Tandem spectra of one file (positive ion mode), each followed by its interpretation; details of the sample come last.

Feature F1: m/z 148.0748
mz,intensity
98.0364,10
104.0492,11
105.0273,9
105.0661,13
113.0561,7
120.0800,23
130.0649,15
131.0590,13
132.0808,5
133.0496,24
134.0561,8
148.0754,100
Ion formula probably C9H10NO+. This scan alone may not settle the call. It comes off at 1.0 min.

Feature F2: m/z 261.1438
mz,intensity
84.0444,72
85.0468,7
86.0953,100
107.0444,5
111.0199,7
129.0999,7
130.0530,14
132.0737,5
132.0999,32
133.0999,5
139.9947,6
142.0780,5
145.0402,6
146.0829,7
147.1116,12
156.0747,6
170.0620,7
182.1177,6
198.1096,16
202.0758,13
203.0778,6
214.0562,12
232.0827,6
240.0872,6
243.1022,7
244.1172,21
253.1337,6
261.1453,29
[M+H]+ of C11H20N2O5; a weak lead is gamma-Glutamylleucine, CC(C)CC(NC(=O)CCC(N)C(=O)O)C(=O)O or something close to it. Likely class: Carboxylic acids and derivatives. It comes off at 1.1 min.
Structure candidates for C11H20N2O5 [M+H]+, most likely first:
gamma-Glutamylleucine, CC(C)CC(NC(=O)CCC(N)C(=O)O)C(=O)O, p=0.45
gamma-Glu-Ile, CCC(C)C(NC(=O)CCC(N)C(=O)O)C(=O)O, p=0.18
Glu-Leu, CC(C)CC(NC(=O)C(N)CCC(=O)O)C(=O)O, p=0.06
2-[[(4S)-4-amino-4-carboxybutanoyl]amino]hexanoic acid, CCCCC(NC(=O)CCC(N)C(=O)O)C(=O)O, p=0.03
something else, p=0.28
Peaks:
261.1453 precursor
244.1172 C11H18NO5+ (loss of NH3)
147.1116 C6H15N2O2+ (loss of C5H6O3)
133.0999 C10H13+ (loss of CH8N2O5)
107.0444 C2H7N2O3+ (loss of C9H14O2)
86.0953 C5H12N+ (loss of C6H9NO5)
84.0444 C4H6NO+ (loss of C7H15NO4)

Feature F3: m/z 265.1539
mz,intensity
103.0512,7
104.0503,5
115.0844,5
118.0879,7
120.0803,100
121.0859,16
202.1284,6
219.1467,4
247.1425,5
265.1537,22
C14H21N2O3+; most likely C14H20N2O3 as [M+H]+. No structure assigned. This scan alone may not settle the call. It comes off at 1.4 min.
Peaks:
265.1537 precursor
247.1425 C14H19N2O2+ (loss of H2O)
120.0803 C8H10N+ (loss of C6H11NO3)

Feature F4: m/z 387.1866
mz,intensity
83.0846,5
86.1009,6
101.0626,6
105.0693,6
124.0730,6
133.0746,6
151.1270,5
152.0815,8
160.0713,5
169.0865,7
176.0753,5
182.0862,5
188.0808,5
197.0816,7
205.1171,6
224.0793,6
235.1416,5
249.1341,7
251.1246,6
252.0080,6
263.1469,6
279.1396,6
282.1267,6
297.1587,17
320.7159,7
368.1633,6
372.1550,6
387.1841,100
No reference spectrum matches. No confident formula. Low-mass fragments fit 105.0693 C8H9+, 83.0846 C6H11+. It comes off at 1.4 min.

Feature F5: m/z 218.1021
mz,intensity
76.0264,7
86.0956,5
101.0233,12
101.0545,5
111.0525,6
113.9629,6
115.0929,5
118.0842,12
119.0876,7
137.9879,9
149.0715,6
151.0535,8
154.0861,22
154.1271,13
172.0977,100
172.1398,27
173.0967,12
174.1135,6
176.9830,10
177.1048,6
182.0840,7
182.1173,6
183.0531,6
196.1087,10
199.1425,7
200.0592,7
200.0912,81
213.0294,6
C9H16NO5+; most likely C9H15NO5 as [M+H]+. No structure assigned. It comes off at 1.2 min.

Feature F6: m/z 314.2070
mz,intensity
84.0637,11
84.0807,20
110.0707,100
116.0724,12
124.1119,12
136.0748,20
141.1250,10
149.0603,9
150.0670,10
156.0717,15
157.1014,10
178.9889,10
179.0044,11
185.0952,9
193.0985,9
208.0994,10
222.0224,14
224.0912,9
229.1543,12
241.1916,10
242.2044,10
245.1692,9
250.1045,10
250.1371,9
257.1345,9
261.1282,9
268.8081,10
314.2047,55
Ion formula probably C15H28N3O4+. It comes off at 1.1 min.
Peaks:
314.2047 precursor
185.0952 C13H13O+ (loss of C2H15N3O3)
150.0670 C9H10O2+•
136.0748 C8H10NO+ (loss of C7H18N2O3)
124.1119 C8H14N+ (loss of C7H14N2O4)
110.0707 C5H8N3+
84.0807 C5H10N+

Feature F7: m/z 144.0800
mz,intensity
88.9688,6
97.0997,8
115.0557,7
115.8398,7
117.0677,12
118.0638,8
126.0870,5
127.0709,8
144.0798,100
Ion formula C10H10N+; adduct and structure open. This scan alone may not settle the call. It comes off at 1.2 min.

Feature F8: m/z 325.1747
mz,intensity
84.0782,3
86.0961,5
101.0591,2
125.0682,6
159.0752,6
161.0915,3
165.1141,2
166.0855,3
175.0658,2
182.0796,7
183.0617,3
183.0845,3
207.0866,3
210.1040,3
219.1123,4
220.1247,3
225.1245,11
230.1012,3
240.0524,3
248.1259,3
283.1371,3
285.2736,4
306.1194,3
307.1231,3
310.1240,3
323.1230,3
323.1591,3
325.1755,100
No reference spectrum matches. No confident formula. Low-mass fragments fit 166.0855 C9H12NO2+, 161.0915 C6H13N2O3+, 159.0752 C6H11N2O3+, 101.0591 C5H9O2+, 86.0961 C5H12N+. It comes off at 1.3 min.

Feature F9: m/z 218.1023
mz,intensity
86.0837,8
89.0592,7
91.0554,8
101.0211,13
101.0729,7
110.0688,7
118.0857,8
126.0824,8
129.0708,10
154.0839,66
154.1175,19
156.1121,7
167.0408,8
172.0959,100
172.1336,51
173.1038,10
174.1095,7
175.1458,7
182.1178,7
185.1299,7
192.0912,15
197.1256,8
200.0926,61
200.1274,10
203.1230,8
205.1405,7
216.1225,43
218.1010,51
C9H16NO5+; most likely C9H15NO5 as [M+H]+. No structure assigned. It comes off at 1.2 min.

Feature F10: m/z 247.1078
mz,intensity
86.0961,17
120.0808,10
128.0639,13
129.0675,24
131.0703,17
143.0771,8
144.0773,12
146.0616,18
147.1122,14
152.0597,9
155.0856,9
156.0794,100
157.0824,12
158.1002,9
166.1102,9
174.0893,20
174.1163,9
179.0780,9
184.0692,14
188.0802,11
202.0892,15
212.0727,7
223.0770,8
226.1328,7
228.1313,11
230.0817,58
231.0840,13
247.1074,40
Ion formula probably C13H15N2O3+. It comes off at 1.4 min.

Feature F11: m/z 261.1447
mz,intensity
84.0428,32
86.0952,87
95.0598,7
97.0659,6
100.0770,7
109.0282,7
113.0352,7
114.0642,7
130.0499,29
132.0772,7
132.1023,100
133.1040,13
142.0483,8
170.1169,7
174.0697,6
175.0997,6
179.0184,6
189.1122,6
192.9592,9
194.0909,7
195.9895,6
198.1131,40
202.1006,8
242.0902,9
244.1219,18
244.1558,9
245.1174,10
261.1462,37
Ion formula probably C11H21N2O5+. It comes off at 1.0 min.

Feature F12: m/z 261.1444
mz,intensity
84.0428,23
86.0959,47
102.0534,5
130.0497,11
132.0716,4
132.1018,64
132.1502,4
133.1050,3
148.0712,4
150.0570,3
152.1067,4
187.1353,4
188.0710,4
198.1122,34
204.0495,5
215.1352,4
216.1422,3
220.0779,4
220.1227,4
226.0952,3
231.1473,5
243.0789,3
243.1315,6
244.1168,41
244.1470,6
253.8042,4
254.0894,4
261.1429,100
[M+H]+ of C11H20N2O5; a weak lead is gamma-Glutamylleucine, CC(C)CC(NC(=O)CCC(N)C(=O)O)C(=O)O or something close to it. Likely class: Carboxylic acids and derivatives. It comes off at 1.0 min.
Structure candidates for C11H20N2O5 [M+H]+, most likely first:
gamma-Glutamylleucine, CC(C)CC(NC(=O)CCC(N)C(=O)O)C(=O)O, p=0.52
gamma-Glu-Ile, CCC(C)C(NC(=O)CCC(N)C(=O)O)C(=O)O, p=0.14
something else, p=0.34
Peaks:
261.1429 precursor
244.1168 C11H18NO5+ (loss of NH3)
243.1315 C11H19N2O4+ (loss of H2O)
198.1122 C10H16NO3+ (loss of CH5NO2)
152.1067 C9H14NO+ (loss of C2H7NO4)
132.1018 C6H14NO2+ (loss of C5H7NO3)
130.0497 C5H8NO3+ (loss of C6H13NO2)
102.0534 C4H8NO2+ (loss of C7H13NO3)
86.0959 C5H12N+ (loss of C6H9NO5)

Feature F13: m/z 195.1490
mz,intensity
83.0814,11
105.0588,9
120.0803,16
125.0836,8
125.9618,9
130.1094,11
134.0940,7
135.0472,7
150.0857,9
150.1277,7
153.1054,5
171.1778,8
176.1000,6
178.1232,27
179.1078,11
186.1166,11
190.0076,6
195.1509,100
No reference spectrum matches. No confident formula. Losses from the precursor: CH3NO to 150.1277. Low-mass fragments fit 120.0803 C8H10N+. It comes off at 1.3 min.

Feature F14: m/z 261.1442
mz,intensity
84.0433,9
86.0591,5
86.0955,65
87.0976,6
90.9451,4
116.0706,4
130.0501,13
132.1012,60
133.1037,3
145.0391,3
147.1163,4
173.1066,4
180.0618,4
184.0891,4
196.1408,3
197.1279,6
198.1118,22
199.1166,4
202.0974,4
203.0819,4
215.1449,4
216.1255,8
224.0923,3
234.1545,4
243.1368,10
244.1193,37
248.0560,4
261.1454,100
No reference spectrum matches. No confident formula. Losses from the precursor: C5H7NO3 to 132.1012. Low-mass fragments fit 147.1163 C11H15+, 132.1012 C6H14NO2+, 86.0955 C5H12N+, 86.0591 C4H8NO+, 84.0433 C4H6NO+. It comes off at 1.0 min.

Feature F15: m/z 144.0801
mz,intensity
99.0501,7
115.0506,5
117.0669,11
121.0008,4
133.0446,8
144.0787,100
Ion formula probably C10H10N+. This scan alone may not settle the call. It comes off at 1.2 min.

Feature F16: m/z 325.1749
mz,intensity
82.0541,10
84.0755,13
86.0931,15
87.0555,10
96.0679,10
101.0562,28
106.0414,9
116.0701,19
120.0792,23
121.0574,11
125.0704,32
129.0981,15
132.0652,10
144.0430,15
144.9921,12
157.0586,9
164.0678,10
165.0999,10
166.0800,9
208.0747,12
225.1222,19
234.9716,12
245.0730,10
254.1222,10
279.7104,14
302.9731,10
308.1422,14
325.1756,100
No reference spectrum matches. No confident formula. Low-mass fragments fit 132.0652 C5H10NO3+, 125.0704 C6H9N2O+, 116.0701 C5H10NO2+. It comes off at 1.3 min.

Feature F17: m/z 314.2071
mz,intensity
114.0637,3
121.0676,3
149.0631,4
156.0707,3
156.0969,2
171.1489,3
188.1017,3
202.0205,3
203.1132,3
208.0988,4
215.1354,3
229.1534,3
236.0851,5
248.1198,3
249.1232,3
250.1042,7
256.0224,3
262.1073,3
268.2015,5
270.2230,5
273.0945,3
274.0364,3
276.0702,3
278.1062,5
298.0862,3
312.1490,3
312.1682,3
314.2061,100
Ion formula C15H28N3O4+; adduct and structure open. This scan alone may not settle the call. It comes off at 1.1 min.

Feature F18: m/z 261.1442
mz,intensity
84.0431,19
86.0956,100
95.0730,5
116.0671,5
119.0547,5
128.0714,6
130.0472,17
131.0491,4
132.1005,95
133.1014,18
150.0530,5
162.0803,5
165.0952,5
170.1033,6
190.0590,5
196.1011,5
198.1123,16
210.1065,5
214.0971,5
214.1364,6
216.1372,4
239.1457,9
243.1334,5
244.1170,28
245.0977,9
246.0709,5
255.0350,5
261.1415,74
[M+H]+ of C11H20N2O5; a weak lead is gamma-Glutamylleucine, CC(C)CC(NC(=O)CCC(N)C(=O)O)C(=O)O or something close to it. Likely class: Carboxylic acids and derivatives. It comes off at 1.0 min.
Structure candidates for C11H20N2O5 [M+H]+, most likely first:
gamma-Glutamylleucine, CC(C)CC(NC(=O)CCC(N)C(=O)O)C(=O)O, p=0.45
gamma-Glu-Ile, CCC(C)C(NC(=O)CCC(N)C(=O)O)C(=O)O, p=0.28
2-[[(4S)-4-amino-4-carboxybutanoyl]amino]hexanoic acid, CCCCC(NC(=O)CCC(N)C(=O)O)C(=O)O, p=0.05
something else, p=0.22
Peaks:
261.1415 precursor
244.1170 C11H18NO5+ (loss of NH3)
243.1334 C11H19N2O4+ (loss of H2O)
132.1005 C6H14NO2+ (loss of C5H7NO3)
86.0956 C5H12N+ (loss of C6H9NO5)
84.0431 C4H6NO+ (loss of C7H15NO4)

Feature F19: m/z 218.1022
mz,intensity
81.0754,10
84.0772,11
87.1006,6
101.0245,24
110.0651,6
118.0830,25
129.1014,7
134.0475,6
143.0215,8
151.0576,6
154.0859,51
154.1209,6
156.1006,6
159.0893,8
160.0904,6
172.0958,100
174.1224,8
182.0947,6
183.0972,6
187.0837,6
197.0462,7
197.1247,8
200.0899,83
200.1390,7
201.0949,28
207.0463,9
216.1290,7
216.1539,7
C9H16NO5+; most likely C9H15NO5 as [M+H]+. No structure assigned. This scan alone may not settle the call. It comes off at 1.2 min.
Peaks:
200.0899 C9H14NO4+ (loss of H2O)
172.0958 C8H14NO3+ (loss of CH2O2)
156.1006 C8H14NO2+ (loss of CH2O3)
154.0859 C8H12NO2+ (loss of CH2O2 + H2O)

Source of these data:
Organism or sample type: Homo sapiens
Acquired on: maXis
Sample: extract: methanol-water (1:1); material: feces; clinical group: healthy; method: reverse phase C18, ESI positive, maXis II
Project: twin study
MassIVE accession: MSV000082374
